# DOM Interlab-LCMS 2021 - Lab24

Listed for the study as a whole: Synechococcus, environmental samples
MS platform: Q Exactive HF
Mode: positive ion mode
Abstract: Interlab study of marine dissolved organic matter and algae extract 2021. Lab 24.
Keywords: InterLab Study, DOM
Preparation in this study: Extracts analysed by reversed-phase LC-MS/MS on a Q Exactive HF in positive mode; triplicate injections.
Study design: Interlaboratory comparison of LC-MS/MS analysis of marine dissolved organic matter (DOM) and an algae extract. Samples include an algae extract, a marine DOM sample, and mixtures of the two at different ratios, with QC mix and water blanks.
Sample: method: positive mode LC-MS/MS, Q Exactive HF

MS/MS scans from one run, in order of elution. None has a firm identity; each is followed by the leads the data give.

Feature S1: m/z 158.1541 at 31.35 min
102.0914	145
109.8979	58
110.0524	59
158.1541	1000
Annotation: C9H20NO+; most likely C9H19NO as [M+H]+. No structure assigned.
Peaks:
  102.0914 = C5H12NO+ loss of C4H8
  158.1541 = C9H20NO+ precursor

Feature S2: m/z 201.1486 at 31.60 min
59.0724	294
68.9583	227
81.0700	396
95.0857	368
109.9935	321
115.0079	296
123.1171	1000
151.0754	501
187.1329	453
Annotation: C11H21O3+; most likely C11H20O3 as [M+H]+. No structure assigned.
Peaks:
  81.0700 = C6H9+
  95.0857 = C7H11+
  123.1171 = C9H15+ loss of C2H6O3
  187.1329 = C10H19O3+ loss of CH2

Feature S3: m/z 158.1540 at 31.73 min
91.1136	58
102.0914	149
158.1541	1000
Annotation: C9H20NO+; most likely C9H19NO as [M+H]+. No structure assigned. A better scan would help confirm this.
Peaks:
  102.0914 = C5H12NO+ loss of C4H8
  158.1541 = C9H20NO+ precursor

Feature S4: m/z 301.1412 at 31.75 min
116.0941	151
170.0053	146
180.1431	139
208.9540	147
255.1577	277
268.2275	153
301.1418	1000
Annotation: Ion formula C16H22NaO4+; adduct and structure open. This ion alone may not settle the call.

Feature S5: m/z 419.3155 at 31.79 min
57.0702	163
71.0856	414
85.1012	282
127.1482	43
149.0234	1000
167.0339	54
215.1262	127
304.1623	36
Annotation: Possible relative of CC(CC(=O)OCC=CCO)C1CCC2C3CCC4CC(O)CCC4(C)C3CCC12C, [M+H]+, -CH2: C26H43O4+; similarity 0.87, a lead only. Candidate ion formulas, none certain: C26H43O4+ (score 0.80, explains 67%). If right, neutral C26H42O4, [M+H]+. Under C26H43O4+: fragment formulas: 167.0339 C8H7O4+, 149.0234 C8H5O3+, 127.1482 C9H19+, 85.1012 C6H13+, 71.0856 C5H11+, 57.0702 C4H9+.

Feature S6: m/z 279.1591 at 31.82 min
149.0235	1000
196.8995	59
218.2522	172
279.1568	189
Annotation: C16H23O4+; most likely C16H22O4 as [M+H]+. No structure assigned. Likely class: Benzene and substituted derivatives.
Peaks:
  149.0235 = C8H5O3+
  279.1568 = C16H23O4+ precursor
Structure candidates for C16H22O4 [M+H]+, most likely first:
  Dibutyl phthalate, CCCCOC(=O)c1ccccc1C(=O)OCCCC, p=0.26
  Octyl hydrogen phthalate, CCCCCCCCOC(=O)c1ccccc1C(=O)O, p=0.06
  Diisobutyl phthalate, CC(C)COC(=O)c1ccccc1C(=O)OCC(C)C, p=0.05
  something else, p=0.63

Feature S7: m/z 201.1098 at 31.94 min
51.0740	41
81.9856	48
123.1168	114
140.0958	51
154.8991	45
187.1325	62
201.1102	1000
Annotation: Ion formula probably C8H18NaO4+. A better scan would help confirm this.

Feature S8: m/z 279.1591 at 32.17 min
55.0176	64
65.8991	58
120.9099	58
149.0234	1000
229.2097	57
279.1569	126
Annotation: C16H23O4+; most likely C16H22O4 as [M+H]+. No structure assigned.
Peaks:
  55.0176 = C3H3O+
  149.0234 = C8H5O3+
  279.1569 = C16H23O4+ precursor
Structure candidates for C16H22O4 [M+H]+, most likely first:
  Dibutyl phthalate, CCCCOC(=O)c1ccccc1C(=O)OCCCC, p=0.26
  Octyl hydrogen phthalate, CCCCCCCCOC(=O)c1ccccc1C(=O)O, p=0.06
  Diisobutyl phthalate, CC(C)COC(=O)c1ccccc1C(=O)OCC(C)C, p=0.05
  something else, p=0.63

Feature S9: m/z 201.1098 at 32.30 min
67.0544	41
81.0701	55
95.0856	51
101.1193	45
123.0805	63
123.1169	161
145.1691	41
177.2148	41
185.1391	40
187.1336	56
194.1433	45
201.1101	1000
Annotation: Ion formula probably C8H18NaO4+.

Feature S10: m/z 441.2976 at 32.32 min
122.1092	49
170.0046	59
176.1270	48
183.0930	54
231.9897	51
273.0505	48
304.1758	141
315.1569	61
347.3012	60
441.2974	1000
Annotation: Ion formula C26H42NaO4+; adduct and structure open. This ion alone may not settle the call.

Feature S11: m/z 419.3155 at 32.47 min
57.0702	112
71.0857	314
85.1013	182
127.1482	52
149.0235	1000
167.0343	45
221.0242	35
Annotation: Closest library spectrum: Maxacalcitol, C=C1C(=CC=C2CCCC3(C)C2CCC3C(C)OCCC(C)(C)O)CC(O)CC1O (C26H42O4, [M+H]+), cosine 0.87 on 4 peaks; too weak to name it. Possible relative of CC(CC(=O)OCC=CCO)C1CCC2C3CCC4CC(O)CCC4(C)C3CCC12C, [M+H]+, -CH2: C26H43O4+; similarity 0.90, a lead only. Candidate ion formulas, none certain: C26H43O4+ (score 0.83, explains 68%). If right, neutral C26H42O4, [M+H]+. Under C26H43O4+: main product ions: 167.0343 C8H7O4+, 149.0235 C8H5O3+, 127.1482 C9H19+, 85.1013 C6H13+, 71.0857 C5H11+, 57.0702 C4H9+.

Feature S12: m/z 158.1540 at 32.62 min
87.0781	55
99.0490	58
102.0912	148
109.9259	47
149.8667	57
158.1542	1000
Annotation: C9H20NO+; most likely C9H19NO as [M+H]+. No structure assigned.

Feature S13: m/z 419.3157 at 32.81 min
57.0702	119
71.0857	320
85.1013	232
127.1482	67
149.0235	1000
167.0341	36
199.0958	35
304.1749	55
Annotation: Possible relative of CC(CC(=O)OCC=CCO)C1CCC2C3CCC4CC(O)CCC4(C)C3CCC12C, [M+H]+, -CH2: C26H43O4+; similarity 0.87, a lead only. Candidate ion formulas, none certain: C26H43O4+ (score 0.80, explains 62%). If right, neutral C26H42O4, [M+H]+. Under C26H43O4+: fragments: 149.0235 C8H5O3+, 127.1482 C9H19+, 85.1013 C6H13+, 71.0857 C5H11+, 57.0702 C4H9+.

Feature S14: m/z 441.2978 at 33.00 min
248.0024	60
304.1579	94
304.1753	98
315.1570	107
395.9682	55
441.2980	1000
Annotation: Ion formula C26H42NaO4+; adduct and structure open. This ion alone may not settle the call.

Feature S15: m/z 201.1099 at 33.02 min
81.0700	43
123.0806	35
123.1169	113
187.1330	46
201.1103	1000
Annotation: Ion formula probably C8H18NaO4+. This spectrum alone may not be enough to confirm it.

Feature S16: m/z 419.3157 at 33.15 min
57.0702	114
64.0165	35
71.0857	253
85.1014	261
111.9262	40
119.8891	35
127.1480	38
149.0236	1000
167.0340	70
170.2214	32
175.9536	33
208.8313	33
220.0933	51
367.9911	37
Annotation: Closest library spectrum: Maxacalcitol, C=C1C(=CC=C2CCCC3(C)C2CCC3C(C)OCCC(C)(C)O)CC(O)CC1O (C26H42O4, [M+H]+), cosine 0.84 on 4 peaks; too weak to name it. Candidate ion formulas, none certain: C26H43O4+ (score 0.88, explains 62%). If right, neutral C26H42O4, [M+H]+. Under C26H43O4+: assigned ions: 167.0340 C8H7O4+, 149.0236 C8H5O3+, 85.1014 C6H13+, 71.0857 C5H11+, 57.0702 C4H9+.

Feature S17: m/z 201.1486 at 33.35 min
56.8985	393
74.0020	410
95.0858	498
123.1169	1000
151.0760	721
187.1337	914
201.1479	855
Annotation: Ion formula probably C11H21O3+.
Peaks:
  95.0858 = C7H11+
  123.1169 = C9H15+ loss of C2H6O3
  187.1337 = C10H19O3+ loss of CH2
  201.1479 = C11H21O3+ precursor

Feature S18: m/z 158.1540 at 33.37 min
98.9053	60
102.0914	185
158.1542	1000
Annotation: C9H20NO+; most likely C9H19NO as [M+H]+. No structure assigned. A better scan would help confirm this.
Peaks:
  102.0914 = C5H12NO+ loss of C4H8
  158.1542 = C9H20NO+ precursor
Structure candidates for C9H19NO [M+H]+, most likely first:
  N-(2-methylpropyl)pentanamide, CCCCC(=O)NCC(C)C, p=0.08
  3-methyl-N-(2-methylpropyl)butanamide, CC(C)CNC(=O)CC(C)C, p=0.03
  something else, p=0.89

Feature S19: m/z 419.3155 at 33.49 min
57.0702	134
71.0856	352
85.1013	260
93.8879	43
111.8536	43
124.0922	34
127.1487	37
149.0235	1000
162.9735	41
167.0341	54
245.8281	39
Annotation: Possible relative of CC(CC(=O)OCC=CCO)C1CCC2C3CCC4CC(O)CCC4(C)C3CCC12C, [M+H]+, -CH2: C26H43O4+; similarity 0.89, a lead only. Candidate ion formulas, none certain: C26H43O4+ (score 0.86, explains 69%). If right, neutral C26H42O4, [M+H]+. Under C26H43O4+: fragment formulas: 167.0341 C8H7O4+, 149.0235 C8H5O3+, 85.1013 C6H13+, 71.0856 C5H11+, 57.0702 C4H9+.

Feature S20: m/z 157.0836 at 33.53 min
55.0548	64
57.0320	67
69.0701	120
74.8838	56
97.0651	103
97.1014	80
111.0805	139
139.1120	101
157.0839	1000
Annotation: Ion formula probably C6H14NaO3+. This spectrum alone may not be enough to confirm it.

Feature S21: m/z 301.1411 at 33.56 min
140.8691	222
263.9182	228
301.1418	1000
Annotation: Ion formula C16H22NaO4+; adduct and structure open. This ion alone may not settle the call.

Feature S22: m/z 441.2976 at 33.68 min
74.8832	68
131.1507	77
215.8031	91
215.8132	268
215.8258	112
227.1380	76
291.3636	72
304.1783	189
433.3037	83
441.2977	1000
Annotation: Ion formula C26H42NaO4+; adduct and structure open. This ion alone may not settle the call.
